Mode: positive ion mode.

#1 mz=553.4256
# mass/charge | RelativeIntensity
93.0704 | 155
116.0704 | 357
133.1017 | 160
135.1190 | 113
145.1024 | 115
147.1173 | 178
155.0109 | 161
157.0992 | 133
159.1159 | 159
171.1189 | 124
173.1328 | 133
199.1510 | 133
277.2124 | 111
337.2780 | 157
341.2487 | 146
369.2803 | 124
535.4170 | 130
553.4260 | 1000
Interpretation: Best ion formula, uncertain: C36H57O4+. Retention 406 s.

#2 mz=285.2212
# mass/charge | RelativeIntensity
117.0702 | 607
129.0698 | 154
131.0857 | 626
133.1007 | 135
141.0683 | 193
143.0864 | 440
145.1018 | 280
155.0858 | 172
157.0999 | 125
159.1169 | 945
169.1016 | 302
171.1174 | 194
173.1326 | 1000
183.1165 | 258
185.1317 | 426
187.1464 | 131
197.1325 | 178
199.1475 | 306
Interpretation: Ion C20H29O+, likely [M+H]+ of C20H28O; structure open. Confidence 0.84. Retention 440 s.
Peak formulas, by exact mass: 199.1475 = C15H19+ (C5H10O lost) | 197.1325 = C15H17+ (C5H12O lost) | 185.1317 = C14H17+ | 183.1165 = C14H15+ | 173.1326 = C13H17+ | 171.1174 = C13H15+ | 169.1016 = C13H13+ | 159.1169 = C12H15+ | 155.0858 = C12H11+ | 145.1018 = C11H13+ | 143.0864 = C11H11+ | 133.1007 = C10H13+ | 131.0857 = C10H11+ | 129.0698 = C10H9+ | 117.0702 = C9H9+
Structure candidates, most likely first: Dehydroabietal, CC(C)c1ccc2c(c1)CCC1C(C)(C=O)CCCC21C as [M+H]+ 0.42 | 7alpha-hydroxydehydroabietinol, CC(C)c1ccc2c(c1)C(O)CC1C(C)(CO)CCCC21C as [M+H-H2O]+ 0.17 | CC(C)c1ccc2c(c1)CCC1C2(C)CCC(O)C12CC2 as [M+H]+ 0.08 | CC(C)c1ccc2c(c1)CCC1C(C)(C)C(=O)CCC21C as [M+H]+ 0.06 | not listed 0.27

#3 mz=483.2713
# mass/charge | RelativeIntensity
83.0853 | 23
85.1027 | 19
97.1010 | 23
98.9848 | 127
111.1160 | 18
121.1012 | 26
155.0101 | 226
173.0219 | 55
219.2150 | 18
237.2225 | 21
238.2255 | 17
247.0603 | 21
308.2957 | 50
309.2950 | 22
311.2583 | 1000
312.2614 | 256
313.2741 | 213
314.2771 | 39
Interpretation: Tentatively the lipid LPG 16:1 (C22H43O9P, [M+H]+). Confidence 0.57. Retention 418 s.
Peak formulas, by exact mass: 313.2741 = C19H37O3+ | 311.2583 = C19H35O3+ | 173.0219 = C3H10O6P+ | 155.0101 = C3H8O5P+ | 98.9848 = H4O4P+

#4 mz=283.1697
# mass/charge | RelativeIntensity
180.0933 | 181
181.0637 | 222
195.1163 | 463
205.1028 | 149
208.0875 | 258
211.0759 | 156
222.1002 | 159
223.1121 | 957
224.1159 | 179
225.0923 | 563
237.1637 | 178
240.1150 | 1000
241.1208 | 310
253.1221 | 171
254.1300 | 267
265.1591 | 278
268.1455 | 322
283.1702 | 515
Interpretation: Tentatively Miltirone, CC(C)C1=Cc2ccc3c(c2C(=O)C1=O)CCCC3(C)C (C19H22O2, [M+H]+). Class: Prenol lipids. Confidence 0.61. Retention 465 s.
Peak formulas, by exact mass: 283.1702 = precursor | 268.1455 = C18H20O2+• | 265.1591 = C19H21O+ (H2O lost) | 254.1300 = C17H18O2+• | 253.1221 = C17H17O2+ (C2H6 lost) | 240.1150 = C16H16O2+• | 237.1637 = C18H21+ (CH2O2 lost) | 223.1121 = C16H15O+ (C3H8O lost) | 211.0759 = C14H11O2+ (C5H12 lost) | 208.0875 = C15H12O+• | 195.1163 = C15H15+ (C4H8O2 lost) | 180.0933 = C14H12+•
Structure candidates for C19H22O2 [M+H]+, most likely first: Miltirone, CC(C)C1=Cc2ccc3c(c2C(=O)C1=O)CCCC3(C)C 0.61 | not listed 0.39

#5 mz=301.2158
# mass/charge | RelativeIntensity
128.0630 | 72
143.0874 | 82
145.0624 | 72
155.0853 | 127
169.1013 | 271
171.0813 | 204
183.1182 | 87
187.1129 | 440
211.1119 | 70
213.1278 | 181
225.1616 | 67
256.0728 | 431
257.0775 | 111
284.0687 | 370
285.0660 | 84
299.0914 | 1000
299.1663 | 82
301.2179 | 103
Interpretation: Best ion formula, uncertain: C20H29O2+. This scan alone may not settle the call. Much of the strong signal is not assigned to this ion. Retention 410 s.

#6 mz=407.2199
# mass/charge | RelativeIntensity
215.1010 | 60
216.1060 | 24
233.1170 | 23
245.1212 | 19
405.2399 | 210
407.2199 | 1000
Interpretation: Best ion formula, uncertain: C24H32NaO4+. This scan alone may not settle the call. Retention 445 s.

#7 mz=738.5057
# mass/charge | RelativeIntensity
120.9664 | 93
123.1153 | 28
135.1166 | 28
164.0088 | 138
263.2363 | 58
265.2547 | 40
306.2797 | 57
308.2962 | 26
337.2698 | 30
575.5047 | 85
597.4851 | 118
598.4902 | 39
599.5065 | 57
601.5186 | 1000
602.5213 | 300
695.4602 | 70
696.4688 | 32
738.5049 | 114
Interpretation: Ion C39H74NNaO8P+, likely [M+Na]+ of C39H74NO8P; structure open. Class: Glycerophospholipids. Confidence 0.85. Retention 571 s.
Peak formulas, by exact mass: 738.5049 = precursor | 695.4602 = C37H69NaO8P+ (C2H5N lost) | 601.5186 = C37H70NaO4+ | 597.4851 = C37H66NaO4+ | 575.5047 = C37H67O4+ | 306.2797 = C20H36NO+ | 263.2363 = C18H31O+ | 164.0088 = C2H8NNaO4P+

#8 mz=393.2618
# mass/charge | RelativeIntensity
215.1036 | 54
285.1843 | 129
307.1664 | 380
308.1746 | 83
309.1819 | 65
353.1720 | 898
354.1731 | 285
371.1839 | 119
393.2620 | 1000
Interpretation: Best ion formula, uncertain: C21H38NaO5+. Another ion of the same compound would help confirm this. Much of the strong signal is not assigned to this ion. Retention 401 s.

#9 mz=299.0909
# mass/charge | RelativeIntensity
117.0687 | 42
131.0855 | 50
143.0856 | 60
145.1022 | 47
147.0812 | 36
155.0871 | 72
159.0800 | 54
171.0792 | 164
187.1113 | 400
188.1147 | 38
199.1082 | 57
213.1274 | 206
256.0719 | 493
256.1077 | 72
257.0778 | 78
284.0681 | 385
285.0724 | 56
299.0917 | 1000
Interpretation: Ion C17H15O5+, likely [M+H]+ of C17H14O5; structure open. Retention 408 s.

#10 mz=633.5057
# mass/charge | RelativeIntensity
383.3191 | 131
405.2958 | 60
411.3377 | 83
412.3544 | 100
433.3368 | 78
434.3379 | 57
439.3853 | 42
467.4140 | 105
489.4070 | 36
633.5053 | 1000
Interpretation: Best ion formula, uncertain: C37H70NaO6+. This scan alone may not settle the call. Retention 571 s.

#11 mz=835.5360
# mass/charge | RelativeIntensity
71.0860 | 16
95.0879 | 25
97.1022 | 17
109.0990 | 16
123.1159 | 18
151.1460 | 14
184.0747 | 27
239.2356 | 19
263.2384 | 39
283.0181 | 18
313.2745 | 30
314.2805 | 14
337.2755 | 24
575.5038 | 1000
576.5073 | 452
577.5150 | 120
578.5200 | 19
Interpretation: Likely the lipid PI 34:2 (C43H79O13P, [M+H]+). Another ion of the same compound would help confirm this. Confidence 0.82. Retention 635 s.
Peak formulas, by exact mass: 575.5038 = C37H67O4+

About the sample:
Source given for the study: food metagenome
Acquired on: maXis
Preparation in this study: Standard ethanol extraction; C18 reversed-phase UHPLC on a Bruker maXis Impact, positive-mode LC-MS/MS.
Study design: Untargeted metabolomics of diverse complex food samples, including condiments, sauces, spices and sweeteners, extracted with ethanol. The study is a survey of food chemistry with no designed group comparison.
Sample: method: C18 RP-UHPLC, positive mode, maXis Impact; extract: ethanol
Study: GFOP - Food - Plate10 complex condiments
Keywords: Global FoodOmics, GFOP, food, complex, condiment, metabolome
MassIVE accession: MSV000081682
